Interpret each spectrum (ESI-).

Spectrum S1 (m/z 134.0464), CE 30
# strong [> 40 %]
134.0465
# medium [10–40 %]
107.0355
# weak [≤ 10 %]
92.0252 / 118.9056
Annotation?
[M-H]- of C5H5N5; a weak lead is Adenine, Nc1nc[nH]c2ncnc1-2 or something close to it. Confidence 0.52. Retention 22.0 min.
Chance of each structure for C5H5N5 [M-H]-: 48% Adenine, Nc1nc[nH]c2ncnc1-2; 14% 1H-Pyrazolo[3,4-d]pyrimidin-4-amine, Nc1ncnc2[nH]ncc12; 3% 1,6-dihydroimidazo[4,5-e][1,2,4]triazepine, C1=NNC=Nc2nc[nH]c21; 35% none of these
Fragment ions: 92.0252: C4H2N3- (loss of CH2N2); 107.0355: C4H3N4- (loss of HCN); 134.0465: precursor

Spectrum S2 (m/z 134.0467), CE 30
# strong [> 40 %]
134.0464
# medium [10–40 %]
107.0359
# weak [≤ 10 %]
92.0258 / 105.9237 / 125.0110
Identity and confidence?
[M-H]- of C5H5N5; a weak lead is Adenine, Nc1nc[nH]c2ncnc1-2 or something close to it. Confidence 0.52. Retention 21.4 min.
Chance of each structure for C5H5N5 [M-H]-: 16% Adenine, Nc1nc[nH]c2ncnc1-2; 5% 1H-Pyrazolo[3,4-d]pyrimidin-4-amine, Nc1ncnc2[nH]ncc12; 79% none of these
Fragment ions: 92.0258: C4H2N3- (loss of CH2N2); 107.0359: C4H3N4- (loss of HCN); 134.0464: precursor

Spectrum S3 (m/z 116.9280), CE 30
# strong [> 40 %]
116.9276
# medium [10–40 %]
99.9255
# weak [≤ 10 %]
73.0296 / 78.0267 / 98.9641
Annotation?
Reads as inorganic or metal-containing ion. Confidence 0.65. Retention 24.5 min.

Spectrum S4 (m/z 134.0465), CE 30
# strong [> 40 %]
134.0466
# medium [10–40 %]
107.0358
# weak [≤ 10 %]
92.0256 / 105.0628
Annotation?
[M-H]- of C5H5N5; best candidate, uncertain: Adenine, Nc1nc[nH]c2ncnc1-2. This scan alone may not settle the call. Confidence 0.63. Retention 20.5 min.
Chance of each structure for C5H5N5 [M-H]-: 63% Adenine, Nc1nc[nH]c2ncnc1-2; 3% 1H-Pyrazolo[3,4-d]pyrimidin-4-amine, Nc1ncnc2[nH]ncc12; 34% none of these
Fragment ions: 92.0256: C4H2N3- (loss of CH2N2); 107.0358: C4H3N4- (loss of HCN); 134.0466: precursor

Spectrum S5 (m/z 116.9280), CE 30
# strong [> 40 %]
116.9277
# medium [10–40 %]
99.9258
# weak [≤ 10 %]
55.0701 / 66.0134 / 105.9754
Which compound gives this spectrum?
Reads as inorganic or metal-containing ion. Confidence 0.65. Retention 25.3 min.

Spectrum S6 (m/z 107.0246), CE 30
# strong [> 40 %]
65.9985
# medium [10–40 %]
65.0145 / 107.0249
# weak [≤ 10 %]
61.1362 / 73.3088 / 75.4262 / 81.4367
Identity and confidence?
Ion C5H3N2O-, likely [M-H]- of C5H4N2O; structure open. Confidence 0.99. Retention 21.3 min.
Chance of each structure for C5H4N2O [M-H]-: 29% 3-oxopentanedinitrile, N#CCC(=O)CC#N; 71% none of these
Fragment ions: 65.0145: C3HN2- (loss of C2H2O); 65.9985: C3NO- (loss of C2H3N); 107.0249: precursor

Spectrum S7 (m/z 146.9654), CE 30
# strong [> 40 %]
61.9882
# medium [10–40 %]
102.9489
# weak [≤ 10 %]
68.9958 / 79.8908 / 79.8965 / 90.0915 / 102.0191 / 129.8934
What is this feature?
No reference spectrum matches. Formula: undetermined. Retention 21.7 min.

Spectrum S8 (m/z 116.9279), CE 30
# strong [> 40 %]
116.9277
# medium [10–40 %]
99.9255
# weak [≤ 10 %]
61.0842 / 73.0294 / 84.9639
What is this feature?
Reads as inorganic or metal-containing ion. Confidence 0.65. Retention 22.6 min.

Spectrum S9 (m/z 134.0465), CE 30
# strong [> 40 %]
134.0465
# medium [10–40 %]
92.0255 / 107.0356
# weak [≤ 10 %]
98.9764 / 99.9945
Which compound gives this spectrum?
Likely Adenine, Nc1nc[nH]c2ncnc1-2 (C5H5N5, [M-H]-). Confidence 0.72. Retention 19.8 min.
Chance of each structure for C5H5N5 [M-H]-: 72% Adenine, Nc1nc[nH]c2ncnc1-2; 4% 1H-Pyrazolo[3,4-d]pyrimidin-4-amine, Nc1ncnc2[nH]ncc12; 24% none of these
Fragment ions: 92.0255: C4H2N3- (loss of CH2N2); 107.0356: C4H3N4- (loss of HCN); 134.0465: precursor

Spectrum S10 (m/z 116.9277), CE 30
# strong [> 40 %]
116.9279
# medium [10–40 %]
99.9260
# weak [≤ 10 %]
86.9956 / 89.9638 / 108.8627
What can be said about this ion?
Reads as inorganic or metal-containing ion. Confidence 0.65. Retention 28.8 min.

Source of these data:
Acquired on: Thermo Q Exactive HF hybrid Orbitrap
Run type: pooled QC
This injection: chromatography: HILIC; XBridge BEH Amide (100 x 2.1mm,2.5um); material: HEK cells
Title: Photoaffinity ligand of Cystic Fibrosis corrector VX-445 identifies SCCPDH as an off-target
